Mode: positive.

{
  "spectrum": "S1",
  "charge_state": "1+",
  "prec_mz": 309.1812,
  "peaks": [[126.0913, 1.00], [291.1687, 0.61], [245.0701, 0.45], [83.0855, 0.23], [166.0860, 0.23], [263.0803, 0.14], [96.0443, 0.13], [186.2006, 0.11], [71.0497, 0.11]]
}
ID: Tentative composition C16H25N2O4+. This ion alone may not settle the call. Estimated probability 0.59. RT 3.1 min.
Peaks: 166.0860: C9H12NO2+ loss of C7H13NO2; 126.0913: C7H12NO+ loss of C9H13NO3; 96.0443: C5H6NO+; 83.0855: C6H11+; 71.0497: C4H7O+

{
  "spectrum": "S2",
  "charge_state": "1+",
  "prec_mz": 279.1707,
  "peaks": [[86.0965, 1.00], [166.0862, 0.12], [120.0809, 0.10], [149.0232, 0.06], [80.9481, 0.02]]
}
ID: Tentatively H-Leu-Phe-OH, CC(C)CC(N)C(=O)NC(Cc1ccccc1)C(=O)O or a related isomer (C15H22N2O3, [M+H]+). Estimated probability 0.52. RT 3.2 min.
Peaks: 166.0862: C9H12NO2+ loss of C6H11NO; 149.0232: C8H5O3+ loss of C7H18N2; 120.0809: C8H10N+ loss of C7H13NO3; 86.0965: C5H12N+ loss of C10H11NO3
Chance of each structure for C15H22N2O3 [M+H]+: H-Leu-Phe-OH, CC(C)CC(N)C(=O)NC(Cc1ccccc1)C(=O)O 52%; H-Ile-Phe, CCC(C)C(N)C(=O)NC(Cc1ccccc1)C(=O)O 6%; not listed 42%

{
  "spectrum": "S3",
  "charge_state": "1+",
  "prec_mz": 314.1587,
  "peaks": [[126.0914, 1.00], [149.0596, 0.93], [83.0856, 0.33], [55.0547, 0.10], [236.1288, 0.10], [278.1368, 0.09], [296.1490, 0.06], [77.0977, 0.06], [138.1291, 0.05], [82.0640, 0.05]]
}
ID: Tentative composition C15H24NO6+. Estimated probability 0.76. RT 3.3 min.
Peaks: 296.1490: C15H22NO5+ loss of H2O; 236.1288: C13H18NO3+ loss of C2H6O3; 149.0596: C9H9O2+ loss of C6H15NO4; 126.0914: C7H12NO+ loss of C8H12O5; 83.0856: C6H11+; 55.0547: C4H7+

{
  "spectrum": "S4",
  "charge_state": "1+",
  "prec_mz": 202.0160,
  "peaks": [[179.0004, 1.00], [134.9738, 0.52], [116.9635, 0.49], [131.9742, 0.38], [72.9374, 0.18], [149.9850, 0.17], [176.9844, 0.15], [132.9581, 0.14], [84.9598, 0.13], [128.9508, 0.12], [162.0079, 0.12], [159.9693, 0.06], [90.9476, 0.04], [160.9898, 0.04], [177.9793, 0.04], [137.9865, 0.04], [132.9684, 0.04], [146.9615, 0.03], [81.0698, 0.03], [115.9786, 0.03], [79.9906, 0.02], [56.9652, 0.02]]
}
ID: Likely inorganic or metal-containing ion. Estimated probability 0.80. RT 3.4 min.

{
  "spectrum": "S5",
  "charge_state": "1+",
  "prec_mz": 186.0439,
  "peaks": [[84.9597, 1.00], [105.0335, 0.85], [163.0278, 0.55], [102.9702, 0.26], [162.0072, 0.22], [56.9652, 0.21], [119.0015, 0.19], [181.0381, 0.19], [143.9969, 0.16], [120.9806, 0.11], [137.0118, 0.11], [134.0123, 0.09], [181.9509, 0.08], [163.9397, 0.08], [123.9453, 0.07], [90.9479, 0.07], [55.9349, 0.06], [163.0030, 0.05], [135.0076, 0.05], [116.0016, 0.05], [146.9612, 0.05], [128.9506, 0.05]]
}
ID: Probably not a sample metabolite as such: calcium adduct ion, CaC6H12NO3+. Estimated probability 0.64. RT 3.4 min.

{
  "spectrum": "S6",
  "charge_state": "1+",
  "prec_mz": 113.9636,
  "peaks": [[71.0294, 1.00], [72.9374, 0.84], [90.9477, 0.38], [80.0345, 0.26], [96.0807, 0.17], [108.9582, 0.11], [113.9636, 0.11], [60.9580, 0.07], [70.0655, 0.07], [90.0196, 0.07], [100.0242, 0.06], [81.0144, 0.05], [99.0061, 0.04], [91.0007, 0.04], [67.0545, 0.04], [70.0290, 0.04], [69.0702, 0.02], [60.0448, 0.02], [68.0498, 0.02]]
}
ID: Formula: undetermined. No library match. RT 3.4 min.

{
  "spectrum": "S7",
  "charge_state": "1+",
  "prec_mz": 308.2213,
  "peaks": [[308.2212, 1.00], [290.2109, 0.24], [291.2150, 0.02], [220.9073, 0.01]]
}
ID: C18H30NO3+; most likely C18H29NO3 as [M+H]+. No structure assigned. Estimated probability 0.72. RT 4.0 min.
Peaks: 308.2212: C18H30NO3+ precursor; 290.2109: C18H28NO2+ loss of H2O
Chance of each structure for C18H29NO3 [M+H]+: O=C(O)CC1(CN2CC3(CCCCC3)CC2=O)CCCCC1 21%; not listed 79%

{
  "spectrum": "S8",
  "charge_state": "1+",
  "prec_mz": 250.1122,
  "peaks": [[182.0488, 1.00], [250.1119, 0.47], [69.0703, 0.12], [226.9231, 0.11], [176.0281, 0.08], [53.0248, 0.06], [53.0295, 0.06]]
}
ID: C11H16N5S+; most likely C11H15N5S as [M+H]+. No structure assigned. This scan alone may not settle the call. Estimated probability 0.81. RT 4.2 min.
Peaks: 250.1119: C11H16N5S+ precursor; 182.0488: C6H8N5S+ loss of C5H8; 176.0281: C8H6N3S+ loss of C3H10N2; 69.0703: C5H9+ loss of C6H7N5S
Chance of each structure for C11H15N5S [M+H]+: N-(3-methylbut-2-enyl)-2-methylsulfanyl-7H-purin-6-amine, CSc1nc(NCC=C(C)C)c2[nH]cnc2n1 49%; not listed 51%

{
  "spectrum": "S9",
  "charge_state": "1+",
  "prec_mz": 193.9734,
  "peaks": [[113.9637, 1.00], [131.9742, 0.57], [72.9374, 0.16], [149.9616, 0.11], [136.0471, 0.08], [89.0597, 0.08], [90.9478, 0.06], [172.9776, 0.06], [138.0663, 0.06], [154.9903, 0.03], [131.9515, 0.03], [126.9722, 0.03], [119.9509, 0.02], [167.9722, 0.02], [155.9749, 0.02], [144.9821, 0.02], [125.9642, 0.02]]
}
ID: Likely inorganic or metal-containing ion. Estimated probability 0.80. RT 4.4 min.

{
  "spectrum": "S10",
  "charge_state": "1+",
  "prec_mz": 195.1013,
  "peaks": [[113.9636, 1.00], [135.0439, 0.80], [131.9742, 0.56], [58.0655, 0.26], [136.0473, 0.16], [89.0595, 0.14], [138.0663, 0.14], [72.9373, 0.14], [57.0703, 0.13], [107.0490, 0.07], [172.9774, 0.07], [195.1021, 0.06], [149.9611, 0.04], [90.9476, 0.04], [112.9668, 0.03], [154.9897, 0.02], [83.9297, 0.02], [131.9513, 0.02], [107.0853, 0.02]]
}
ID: Tentative composition C11H15O3+. RT 4.7 min.

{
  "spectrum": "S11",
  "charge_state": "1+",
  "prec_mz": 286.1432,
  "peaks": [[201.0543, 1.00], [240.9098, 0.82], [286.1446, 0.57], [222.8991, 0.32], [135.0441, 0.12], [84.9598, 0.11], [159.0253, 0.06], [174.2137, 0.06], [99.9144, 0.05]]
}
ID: The ion is C17H20NO3+. This scan alone may not settle the call. RT 5.3 min.

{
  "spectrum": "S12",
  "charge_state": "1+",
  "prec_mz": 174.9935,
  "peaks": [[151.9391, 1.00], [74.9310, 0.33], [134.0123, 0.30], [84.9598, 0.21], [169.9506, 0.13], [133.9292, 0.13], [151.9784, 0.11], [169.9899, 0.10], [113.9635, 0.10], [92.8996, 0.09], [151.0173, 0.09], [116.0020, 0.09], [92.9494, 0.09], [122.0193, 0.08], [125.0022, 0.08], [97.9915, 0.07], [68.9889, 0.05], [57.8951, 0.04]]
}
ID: Likely inorganic or metal-containing ion. Estimated probability 0.80. RT 5.8 min.

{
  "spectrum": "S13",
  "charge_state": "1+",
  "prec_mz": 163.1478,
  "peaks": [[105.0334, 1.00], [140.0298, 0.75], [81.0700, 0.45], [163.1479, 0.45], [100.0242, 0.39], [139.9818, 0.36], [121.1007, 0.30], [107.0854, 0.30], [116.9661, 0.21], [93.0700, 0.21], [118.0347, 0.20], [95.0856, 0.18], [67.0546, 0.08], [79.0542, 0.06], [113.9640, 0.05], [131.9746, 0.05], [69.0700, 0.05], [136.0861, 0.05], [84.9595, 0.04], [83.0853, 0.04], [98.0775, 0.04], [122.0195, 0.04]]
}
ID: The ion is C12H19+. This scan alone may not settle the call. RT 6.2 min.

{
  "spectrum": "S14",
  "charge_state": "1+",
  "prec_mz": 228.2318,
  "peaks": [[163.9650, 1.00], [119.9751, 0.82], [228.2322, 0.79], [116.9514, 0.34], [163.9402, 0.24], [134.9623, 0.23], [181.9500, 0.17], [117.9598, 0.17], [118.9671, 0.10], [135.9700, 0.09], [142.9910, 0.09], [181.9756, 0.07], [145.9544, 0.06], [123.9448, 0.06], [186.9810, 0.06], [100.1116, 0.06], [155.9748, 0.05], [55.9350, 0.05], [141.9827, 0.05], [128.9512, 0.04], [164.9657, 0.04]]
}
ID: Likely inorganic or metal-containing ion. Estimated probability 0.80. RT 6.4 min.

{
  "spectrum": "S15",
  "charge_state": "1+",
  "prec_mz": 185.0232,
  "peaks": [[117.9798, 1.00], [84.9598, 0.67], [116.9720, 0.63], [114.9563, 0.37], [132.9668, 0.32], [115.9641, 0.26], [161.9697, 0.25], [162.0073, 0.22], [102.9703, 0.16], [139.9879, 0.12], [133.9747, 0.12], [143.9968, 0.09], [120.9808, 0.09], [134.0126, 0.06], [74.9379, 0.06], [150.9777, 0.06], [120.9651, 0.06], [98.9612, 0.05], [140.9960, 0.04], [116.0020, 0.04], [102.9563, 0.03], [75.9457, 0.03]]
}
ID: Likely inorganic or metal-containing ion. Estimated probability 0.80. RT 6.8 min.

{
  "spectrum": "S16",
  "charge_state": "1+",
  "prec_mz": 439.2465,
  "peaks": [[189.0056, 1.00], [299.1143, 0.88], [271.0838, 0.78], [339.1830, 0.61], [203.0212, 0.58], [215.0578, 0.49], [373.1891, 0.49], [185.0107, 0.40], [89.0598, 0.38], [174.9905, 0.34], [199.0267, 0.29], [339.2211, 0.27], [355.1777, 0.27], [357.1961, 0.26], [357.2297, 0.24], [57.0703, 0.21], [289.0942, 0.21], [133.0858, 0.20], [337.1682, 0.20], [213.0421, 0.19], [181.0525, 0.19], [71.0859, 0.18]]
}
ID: Low-mass fragments fit 133.0858 C6H13O3+, 89.0598 C4H9O2+, 71.0859 C5H11+, 57.0703 C4H9+. Possible markers: 133.0858 (polyethylene glycol unit), 89.0598 (polyethylene glycol unit). Formula: undetermined. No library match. RT 6.9 min.

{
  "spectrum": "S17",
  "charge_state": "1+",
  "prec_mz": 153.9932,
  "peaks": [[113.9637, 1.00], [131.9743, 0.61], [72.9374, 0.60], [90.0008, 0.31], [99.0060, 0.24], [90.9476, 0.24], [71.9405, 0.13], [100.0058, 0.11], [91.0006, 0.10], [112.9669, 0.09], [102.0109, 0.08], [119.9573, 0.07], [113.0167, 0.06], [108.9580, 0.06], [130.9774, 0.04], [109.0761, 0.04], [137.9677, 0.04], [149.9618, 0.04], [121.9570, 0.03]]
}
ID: Probably not a sample metabolite as such: iron adduct ion, FeC3H6N4+. Estimated probability 0.92. RT 7.6 min.

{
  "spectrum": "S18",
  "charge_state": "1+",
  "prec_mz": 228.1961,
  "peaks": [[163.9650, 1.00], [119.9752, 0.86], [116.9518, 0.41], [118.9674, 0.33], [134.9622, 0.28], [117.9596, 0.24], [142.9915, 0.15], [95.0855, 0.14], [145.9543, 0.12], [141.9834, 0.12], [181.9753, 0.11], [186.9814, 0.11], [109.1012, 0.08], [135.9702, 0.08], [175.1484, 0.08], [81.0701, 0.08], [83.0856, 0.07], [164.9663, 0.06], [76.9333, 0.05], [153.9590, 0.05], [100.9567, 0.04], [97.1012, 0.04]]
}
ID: Tentative composition C13H26NO2+. Much of the strong signal is not assigned to this ion. RT 8.2 min.

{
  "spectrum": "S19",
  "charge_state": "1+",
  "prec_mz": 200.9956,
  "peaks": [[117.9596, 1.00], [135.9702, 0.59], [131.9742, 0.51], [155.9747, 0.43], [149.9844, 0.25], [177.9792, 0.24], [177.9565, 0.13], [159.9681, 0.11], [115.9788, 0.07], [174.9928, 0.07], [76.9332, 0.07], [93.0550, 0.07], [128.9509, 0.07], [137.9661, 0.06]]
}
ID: Likely inorganic or metal-containing ion. Estimated probability 0.80. RT 8.3 min.

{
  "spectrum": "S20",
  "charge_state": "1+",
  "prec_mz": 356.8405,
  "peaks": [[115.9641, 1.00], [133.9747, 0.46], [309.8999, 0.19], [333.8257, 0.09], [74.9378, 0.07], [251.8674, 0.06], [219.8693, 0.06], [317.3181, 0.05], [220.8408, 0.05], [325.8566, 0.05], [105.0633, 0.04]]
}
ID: Likely inorganic or metal-containing ion. Estimated probability 0.80. RT 8.5 min.

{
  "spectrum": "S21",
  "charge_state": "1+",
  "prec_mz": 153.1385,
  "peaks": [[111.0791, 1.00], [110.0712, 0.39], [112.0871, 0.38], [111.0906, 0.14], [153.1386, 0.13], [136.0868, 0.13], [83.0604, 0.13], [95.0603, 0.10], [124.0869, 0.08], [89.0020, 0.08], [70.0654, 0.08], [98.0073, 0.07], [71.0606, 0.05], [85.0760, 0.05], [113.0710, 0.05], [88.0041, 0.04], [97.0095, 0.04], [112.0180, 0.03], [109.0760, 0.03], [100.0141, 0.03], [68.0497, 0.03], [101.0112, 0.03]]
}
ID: Tentative composition C9H17N2+. This ion alone may not settle the call. Much of the strong signal is not assigned to this ion. RT 9.4 min.

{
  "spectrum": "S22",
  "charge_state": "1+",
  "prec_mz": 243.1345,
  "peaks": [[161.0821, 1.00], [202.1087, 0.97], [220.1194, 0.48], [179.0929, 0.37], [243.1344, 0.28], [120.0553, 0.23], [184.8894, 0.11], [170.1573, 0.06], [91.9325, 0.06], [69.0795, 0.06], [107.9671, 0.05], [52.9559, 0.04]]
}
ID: Tentative composition C12H15N6+. This ion alone may not settle the call. Estimated probability 0.85. RT 9.4 min.
Peaks: 243.1344: C12H15N6+ precursor; 202.1087: C10H12N5+ loss of C2H3N; 161.0821: C8H9N4+ loss of C4H6N2; 120.0553: C6H6N3+ loss of C6H9N3

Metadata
Source: Homo sapiens
Mass spectrometer: Q Exactive
Dilution factor: DF100
Dose: 50 mg feces
Material: feces
Method: C18 RP-UHPLC Q Exactive positive
Title: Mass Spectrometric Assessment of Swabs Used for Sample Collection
